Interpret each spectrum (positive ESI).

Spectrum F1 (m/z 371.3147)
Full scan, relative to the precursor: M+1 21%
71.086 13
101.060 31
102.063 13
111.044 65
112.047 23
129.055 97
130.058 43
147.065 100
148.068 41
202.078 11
[M+H]+ of C22H42O4; probably Di(2-ethylhexyl) adipate, CCCCC(CC)COC(=O)CCCCC(=O)OCC(CC)CCCC or a near isomer. Class: Fatty Acyls. Observed at 1756 s. Energy setting: 25.
Candidates for C22H42O4 [M+H]+, with the chance of each: Di(2-ethylhexyl) adipate, CCCCC(CC)COC(=O)CCCCC(=O)OCC(CC)CCCC: 44%; none of these: 56%
Assigned peaks: m/z 147.065 C6H11O4+; m/z 129.055 C6H9O3+; m/z 111.044 C6H7O2+; m/z 101.060 C5H9O2+; m/z 71.086 C5H11+

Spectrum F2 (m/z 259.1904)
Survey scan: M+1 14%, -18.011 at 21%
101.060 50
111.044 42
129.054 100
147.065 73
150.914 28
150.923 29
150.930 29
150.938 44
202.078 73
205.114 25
Ion formula probably C14H27O4+. This spectrum alone may not be enough to confirm it. Some main peaks are unassigned, so the spectrum may be mixed. Observed at 1765 s. Energy setting: 25.

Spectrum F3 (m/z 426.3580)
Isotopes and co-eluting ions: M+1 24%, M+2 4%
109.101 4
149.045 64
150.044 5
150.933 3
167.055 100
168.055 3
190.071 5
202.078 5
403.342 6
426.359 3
Likely siloxane background ion. Observed at 1806 s. Energy setting: 25.

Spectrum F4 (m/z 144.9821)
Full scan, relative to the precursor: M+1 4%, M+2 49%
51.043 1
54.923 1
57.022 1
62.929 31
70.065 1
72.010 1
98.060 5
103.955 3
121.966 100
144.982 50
Likely inorganic or metal-containing ion. Observed at 1813 s. Energy setting: 25.

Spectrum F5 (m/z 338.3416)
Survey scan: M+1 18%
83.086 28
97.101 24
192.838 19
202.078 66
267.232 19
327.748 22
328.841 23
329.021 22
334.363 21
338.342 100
Ion formula probably C22H44NO+. Some main peaks are unassigned, so the spectrum may be mixed. Observed at 1829 s. Energy setting: 25.

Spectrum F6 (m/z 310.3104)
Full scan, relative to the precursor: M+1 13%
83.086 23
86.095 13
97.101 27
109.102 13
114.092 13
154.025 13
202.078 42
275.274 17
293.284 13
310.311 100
Ion formula probably C20H40NO+. Observed at 1838 s. Energy setting: 25.
Assigned peaks: m/z 310.311 C20H40NO+ (precursor); m/z 293.284 C20H37O+ (NH3 lost); m/z 275.274 C20H35+ (H2O + NH3 lost); m/z 114.092 C6H12NO+; m/z 109.102 C8H13+; m/z 97.101 C7H13+; m/z 83.086 C6H11+

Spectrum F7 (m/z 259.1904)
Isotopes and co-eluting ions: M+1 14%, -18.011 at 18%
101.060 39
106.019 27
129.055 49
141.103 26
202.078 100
Ion formula probably C14H27O4+. Some main peaks are unassigned, so the spectrum may be mixed. Observed at 1839 s. Energy setting: 25.

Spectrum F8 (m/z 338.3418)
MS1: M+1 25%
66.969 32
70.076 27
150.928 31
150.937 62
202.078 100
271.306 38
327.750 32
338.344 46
The ion is C22H44NO+. This scan alone may not settle the call. Some main peaks are unassigned, so the spectrum may be mixed. Observed at 1859 s. Energy setting: 25.

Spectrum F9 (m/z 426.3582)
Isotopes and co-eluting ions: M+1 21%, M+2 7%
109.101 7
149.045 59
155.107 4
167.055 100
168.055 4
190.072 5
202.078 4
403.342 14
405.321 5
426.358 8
Likely siloxane background ion. Observed at 1861 s. Energy setting: 25.

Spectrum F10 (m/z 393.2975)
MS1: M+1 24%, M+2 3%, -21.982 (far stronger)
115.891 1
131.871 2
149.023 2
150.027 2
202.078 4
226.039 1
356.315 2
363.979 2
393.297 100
The ion is C22H42NaO4+. This ion alone may not settle the call. Observed at 1862 s. Energy setting: 25.

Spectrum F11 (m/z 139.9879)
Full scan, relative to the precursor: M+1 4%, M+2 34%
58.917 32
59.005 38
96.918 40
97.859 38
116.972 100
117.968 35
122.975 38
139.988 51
Likely inorganic or metal-containing ion. Observed at 1870 s. Energy setting: 25.

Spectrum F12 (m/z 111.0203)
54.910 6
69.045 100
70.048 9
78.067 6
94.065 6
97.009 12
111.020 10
No annotation. Observed at 1878 s. Energy setting: 25.

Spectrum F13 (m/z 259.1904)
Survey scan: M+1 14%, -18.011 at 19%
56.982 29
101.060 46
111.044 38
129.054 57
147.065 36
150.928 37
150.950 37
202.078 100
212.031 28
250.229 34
Ion formula probably C14H27O4+. This spectrum alone may not be enough to confirm it. Some main peaks are unassigned, so the spectrum may be mixed. Observed at 1882 s. Energy setting: 25.

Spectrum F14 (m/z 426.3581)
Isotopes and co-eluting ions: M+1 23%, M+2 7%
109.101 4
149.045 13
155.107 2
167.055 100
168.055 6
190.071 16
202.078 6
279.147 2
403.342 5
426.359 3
Likely siloxane background ion. Observed at 1910 s. Energy setting: 25.

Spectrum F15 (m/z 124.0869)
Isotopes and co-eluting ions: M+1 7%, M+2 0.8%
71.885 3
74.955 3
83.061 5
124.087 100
The ion is C6H10N3+. Observed at 1911 s. Energy setting: 25.

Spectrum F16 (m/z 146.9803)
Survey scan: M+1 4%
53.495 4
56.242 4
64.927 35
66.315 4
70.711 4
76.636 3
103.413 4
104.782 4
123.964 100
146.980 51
Likely inorganic or metal-containing ion. Observed at 1954 s. Energy setting: 25.

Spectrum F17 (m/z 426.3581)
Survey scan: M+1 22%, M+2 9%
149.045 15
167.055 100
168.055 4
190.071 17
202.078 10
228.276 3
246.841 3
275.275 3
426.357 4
Likely siloxane background ion. Observed at 1969 s. Energy setting: 25.

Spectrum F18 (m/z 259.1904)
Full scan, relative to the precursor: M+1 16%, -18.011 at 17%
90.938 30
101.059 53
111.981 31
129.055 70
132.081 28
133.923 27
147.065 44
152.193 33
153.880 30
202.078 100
The ion is C14H27O4+. This scan alone may not settle the call. Some main peaks are unassigned, so the spectrum may be mixed. Observed at 1999 s. Energy setting: 25.

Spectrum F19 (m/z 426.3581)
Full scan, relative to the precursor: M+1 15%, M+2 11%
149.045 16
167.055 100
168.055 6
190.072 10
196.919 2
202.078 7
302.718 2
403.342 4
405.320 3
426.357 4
Likely siloxane background ion. Observed at 2019 s. Energy setting: 25.

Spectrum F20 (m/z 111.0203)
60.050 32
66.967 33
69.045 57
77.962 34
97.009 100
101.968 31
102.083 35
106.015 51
Ion formula probably C2H8O3P+. Some main peaks are unassigned, so the spectrum may be mixed. Observed at 2029 s. Energy setting: 25.

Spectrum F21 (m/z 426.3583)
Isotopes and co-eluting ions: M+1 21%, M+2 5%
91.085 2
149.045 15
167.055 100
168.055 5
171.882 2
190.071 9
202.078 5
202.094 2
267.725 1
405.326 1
Likely siloxane background ion. Observed at 2044 s. Energy setting: 25.

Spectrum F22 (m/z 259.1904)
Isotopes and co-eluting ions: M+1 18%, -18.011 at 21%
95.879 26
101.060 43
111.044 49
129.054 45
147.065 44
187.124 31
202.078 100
Ion C14H27O4+, likely [M+H]+ of C14H26O4; structure open. This spectrum alone may not be enough to confirm it. Observed at 2055 s. Energy setting: 25.
Candidates for C14H26O4 [M+H]+, with the chance of each: Mono(2-ethylhexyl) adipate, CCCCC(CC)COC(=O)CCCCC(=O)O: 10%; Diisobutyl adipate, CC(C)COC(=O)CCCCC(=O)OCC(C)C: 5%; dibutyladipate, CCCCOC(=O)CCCCC(=O)OCCCC: 3%; none of these: 82%
Assigned peaks: m/z 147.065 C6H11O4+; m/z 129.054 C6H9O3+; m/z 111.044 C6H7O2+; m/z 101.060 C5H9O2+

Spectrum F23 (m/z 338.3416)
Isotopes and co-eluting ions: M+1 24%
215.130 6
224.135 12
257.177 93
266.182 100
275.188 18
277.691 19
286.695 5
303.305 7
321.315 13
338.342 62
The ion is C22H44NO+. This scan alone may not settle the call. Some main peaks are unassigned, so the spectrum may be mixed. Observed at 2084 s. Energy setting: 25.

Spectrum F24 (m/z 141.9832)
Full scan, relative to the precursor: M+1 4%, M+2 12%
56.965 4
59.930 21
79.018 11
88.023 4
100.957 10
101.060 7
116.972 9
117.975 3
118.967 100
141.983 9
By mass alone: 79.018 C5H3O+. Observed at 2090 s. Energy setting: 25.

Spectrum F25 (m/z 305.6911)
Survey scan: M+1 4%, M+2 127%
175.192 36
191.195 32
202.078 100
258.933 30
Likely multiply charged ion. This ion alone may not settle the call. Observed at 2090 s. Energy setting: 25.

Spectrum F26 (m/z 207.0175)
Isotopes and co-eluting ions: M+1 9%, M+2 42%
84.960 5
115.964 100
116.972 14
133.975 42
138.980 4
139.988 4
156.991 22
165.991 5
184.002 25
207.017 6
Likely inorganic or metal-containing ion. This scan alone may not settle the call. Observed at 2095 s. Energy setting: 25.

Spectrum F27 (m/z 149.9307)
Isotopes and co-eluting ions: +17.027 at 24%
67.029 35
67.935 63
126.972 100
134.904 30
Likely inorganic or metal-containing ion. Observed at 2099 s. Energy setting: 25.

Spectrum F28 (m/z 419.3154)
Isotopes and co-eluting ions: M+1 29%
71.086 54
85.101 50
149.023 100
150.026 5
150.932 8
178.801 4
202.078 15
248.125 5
[M+H]+ of C26H42O4; probably Diisononyl phthalate, CC(C)CCCCCCOC(=O)c1ccccc1C(=O)OCCCCCCC(C)C or a near isomer. Class: Benzene and substituted derivatives. Observed at 2101 s. Energy setting: 25.
Candidates for C26H42O4 [M+H]+, with the chance of each: Diisononyl phthalate, CC(C)CCCCCCOC(=O)c1ccccc1C(=O)OCCCCCCC(C)C: 21%; Bis(3,5,5-trimethylhexyl) phthalate, CC(CCOC(=O)c1ccccc1C(=O)OCCC(C)CC(C)(C)C)CC(C)(C)C: 9%; bis(2,4-dimethylheptyl) benzene-1,2-dicarboxylate, CCCC(C)CC(C)COC(=O)c1ccccc1C(=O)OCC(C)CC(C)CCC: 5%; Dinonyl phthalate, CCCCCCCCCOC(=O)c1ccccc1C(=O)OCCCCCCCCC: 4%; none of these: 61%
Assigned peaks: m/z 149.023 C8H5O3+; m/z 85.101 C6H13+; m/z 71.086 C5H11+

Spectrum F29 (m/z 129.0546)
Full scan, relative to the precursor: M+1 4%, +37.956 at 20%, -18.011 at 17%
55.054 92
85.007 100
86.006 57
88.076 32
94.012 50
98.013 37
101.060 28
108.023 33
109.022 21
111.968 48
The ion is C6H9O3+. This scan alone may not settle the call. Some main peaks are unassigned, so the spectrum may be mixed. Observed at 2103 s. Energy setting: 25.

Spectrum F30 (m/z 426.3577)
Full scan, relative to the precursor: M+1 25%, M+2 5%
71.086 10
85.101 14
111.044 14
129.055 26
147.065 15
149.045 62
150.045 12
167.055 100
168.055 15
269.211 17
Likely siloxane background ion. Observed at 2103 s. Energy setting: 25.

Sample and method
Source: Homo sapiens
MS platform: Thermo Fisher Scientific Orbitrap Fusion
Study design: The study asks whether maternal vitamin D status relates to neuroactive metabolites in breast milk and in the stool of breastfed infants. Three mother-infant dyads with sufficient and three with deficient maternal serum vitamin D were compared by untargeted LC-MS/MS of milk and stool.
Extract: methanol
Clinical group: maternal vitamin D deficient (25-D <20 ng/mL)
Material: breast milk
This injection: sample source: Maternal Breast Milk MS Ionization; chromatography: Reversed phase; Phenomenex Luna C18 (100 mm x 1 mm, 3-micron, 100 angstrom Pore)
Title: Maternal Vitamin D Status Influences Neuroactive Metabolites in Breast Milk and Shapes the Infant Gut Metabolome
